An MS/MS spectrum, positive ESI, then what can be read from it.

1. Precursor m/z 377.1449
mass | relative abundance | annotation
89.9846 | 12 | 
99.0409 | 12 | 
108.0742 | 14 | 
140.0467 | 13 | C7H8O3+•
144.0807 | 14 | C10H10N+
152.0477 | 12 | C8H8O3+•
167.0322 | 44 | C6H5N3O3+•
168.0831 | 15 | 
172.0865 | 48 | C10H10N3+
173.0572 | 13 | 
174.0645 | 14 | 
176.0090 | 12 | 
176.0618 | 12 | C14H8+•
188.1012 | 12 | 
190.0953 | 13 | 
191.0324 | 13 | C8H5N3O3+•
198.0647 | 17 | 
200.0970 | 14 | 
200.9978 | 12 | 
216.0758 | 27 | C11H10N3O2+
225.1025 | 15 | C14H13N2O+
231.0465 | 15 | 
234.9028 | 12 | 
238.1281 | 14 | 
240.1015 | 16 | C15H14NO2+
243.0848 | 100 | C9H13N3O5+•
244.0919 | 20 | C9H14N3O5+
244.9928 | 15 | 
247.0226 | 14 | 
261.1051 | 14 | 
274.0688 | 12 | C12H10N4O4+•
277.0385 | 15 | 
305.1009 | 12 | 
318.8352 | 13 | 
359.1311 | 12 | 
377.1484 | 15 | precursor
Tentatively Riboflavin, Cc1cc2nc3c(=O)[nH]c(=O)nc-3n(CC(O)C(O)C(O)CO)c2cc1C (C17H20N4O6, [M+H]+). Class: Pteridines and derivatives. It comes off at 3.0 min.
Structure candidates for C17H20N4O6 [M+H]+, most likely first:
- Riboflavin, Cc1cc2nc3c(=O)[nH]c(=O)nc-3n(CC(O)C(O)C(O)CO)c2cc1C 0.58
- Cc1ccc2c(nc3c(=O)[nH]c(=O)nc-3n2CC(O)C(O)C(O)CO)c1C 0.09
- other 0.33

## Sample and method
Study organism: Porites
Mass spectrometer: maXis
Method: maXis QTOF
Title: Coral Interface Metabolomics
Accession: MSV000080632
